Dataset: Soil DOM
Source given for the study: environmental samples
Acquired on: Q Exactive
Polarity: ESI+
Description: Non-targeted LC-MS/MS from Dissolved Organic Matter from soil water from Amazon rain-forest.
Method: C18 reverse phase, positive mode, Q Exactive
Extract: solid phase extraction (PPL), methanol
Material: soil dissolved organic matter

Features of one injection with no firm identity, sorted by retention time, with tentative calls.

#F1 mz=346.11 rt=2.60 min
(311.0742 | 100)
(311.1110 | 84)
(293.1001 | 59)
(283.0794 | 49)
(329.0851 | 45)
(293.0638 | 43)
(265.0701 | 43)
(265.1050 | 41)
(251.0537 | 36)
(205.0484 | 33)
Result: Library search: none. Formula: undetermined.

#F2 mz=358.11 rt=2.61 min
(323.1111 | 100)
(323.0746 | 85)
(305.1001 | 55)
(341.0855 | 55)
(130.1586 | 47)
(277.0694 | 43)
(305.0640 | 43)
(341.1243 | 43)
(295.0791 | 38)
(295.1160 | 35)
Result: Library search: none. Formula: undetermined. By mass alone: 130.1586 C8H20N+.

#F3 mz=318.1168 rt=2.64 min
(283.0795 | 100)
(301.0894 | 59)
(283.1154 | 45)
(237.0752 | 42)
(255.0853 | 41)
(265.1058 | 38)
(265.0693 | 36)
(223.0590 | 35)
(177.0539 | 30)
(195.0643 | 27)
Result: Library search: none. Formula: undetermined.

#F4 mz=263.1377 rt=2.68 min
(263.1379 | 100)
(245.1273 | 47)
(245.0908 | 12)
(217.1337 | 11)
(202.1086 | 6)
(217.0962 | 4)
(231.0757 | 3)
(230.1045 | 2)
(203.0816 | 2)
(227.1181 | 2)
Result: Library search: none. Formula: undetermined.

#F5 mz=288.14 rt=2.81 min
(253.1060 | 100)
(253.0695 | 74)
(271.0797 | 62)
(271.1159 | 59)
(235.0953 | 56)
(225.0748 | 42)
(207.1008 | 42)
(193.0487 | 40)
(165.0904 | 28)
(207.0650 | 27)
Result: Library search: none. Formula: undetermined.

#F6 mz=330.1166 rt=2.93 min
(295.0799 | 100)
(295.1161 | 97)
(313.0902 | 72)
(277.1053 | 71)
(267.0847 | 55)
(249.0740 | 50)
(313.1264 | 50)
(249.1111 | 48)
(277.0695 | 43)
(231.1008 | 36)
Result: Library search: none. Formula: undetermined.

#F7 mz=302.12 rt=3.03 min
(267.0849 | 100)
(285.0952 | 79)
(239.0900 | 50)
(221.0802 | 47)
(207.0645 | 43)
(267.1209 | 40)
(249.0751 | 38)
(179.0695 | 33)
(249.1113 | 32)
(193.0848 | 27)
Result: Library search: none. Formula: undetermined.

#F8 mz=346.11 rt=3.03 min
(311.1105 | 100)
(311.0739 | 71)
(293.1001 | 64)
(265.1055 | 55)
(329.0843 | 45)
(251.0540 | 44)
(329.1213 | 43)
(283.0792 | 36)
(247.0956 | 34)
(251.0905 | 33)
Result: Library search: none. Formula: undetermined.

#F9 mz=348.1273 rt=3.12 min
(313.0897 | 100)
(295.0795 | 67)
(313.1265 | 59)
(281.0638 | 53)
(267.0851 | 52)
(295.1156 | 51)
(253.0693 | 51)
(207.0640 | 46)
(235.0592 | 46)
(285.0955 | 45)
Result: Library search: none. Formula: undetermined.

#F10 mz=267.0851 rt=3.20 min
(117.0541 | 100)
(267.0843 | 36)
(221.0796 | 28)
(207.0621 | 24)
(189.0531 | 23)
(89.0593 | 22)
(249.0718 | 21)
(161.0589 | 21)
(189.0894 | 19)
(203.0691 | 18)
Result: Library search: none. Formula: undetermined. By mass alone: 117.0541 C5H9O3+, 89.0593 C4H9O2+.

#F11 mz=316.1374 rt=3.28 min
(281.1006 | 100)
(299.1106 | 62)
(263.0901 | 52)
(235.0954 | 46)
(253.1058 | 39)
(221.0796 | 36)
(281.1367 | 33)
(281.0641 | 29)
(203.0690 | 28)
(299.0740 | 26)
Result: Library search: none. Formula: undetermined.

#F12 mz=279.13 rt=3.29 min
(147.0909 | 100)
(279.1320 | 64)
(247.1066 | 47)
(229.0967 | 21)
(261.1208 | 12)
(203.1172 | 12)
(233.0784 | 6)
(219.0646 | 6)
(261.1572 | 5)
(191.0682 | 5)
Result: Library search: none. Formula: undetermined.

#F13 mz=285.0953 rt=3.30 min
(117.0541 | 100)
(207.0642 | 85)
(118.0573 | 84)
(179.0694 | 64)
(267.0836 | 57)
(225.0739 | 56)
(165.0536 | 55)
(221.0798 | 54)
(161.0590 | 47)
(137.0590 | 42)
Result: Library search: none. Formula: undetermined. By mass alone: 117.0541 C5H9O3+.

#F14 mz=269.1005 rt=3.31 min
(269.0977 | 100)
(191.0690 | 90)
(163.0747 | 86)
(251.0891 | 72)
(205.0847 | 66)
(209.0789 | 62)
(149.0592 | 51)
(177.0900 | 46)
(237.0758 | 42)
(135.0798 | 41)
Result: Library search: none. Formula: undetermined. By mass alone: 135.0798 C9H11O+.

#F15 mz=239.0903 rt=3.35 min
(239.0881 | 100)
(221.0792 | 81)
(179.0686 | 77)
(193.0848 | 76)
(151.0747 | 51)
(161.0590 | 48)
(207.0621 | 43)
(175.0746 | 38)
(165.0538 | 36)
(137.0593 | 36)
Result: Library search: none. Formula: undetermined. By mass alone: 137.0593 C8H9O2+.
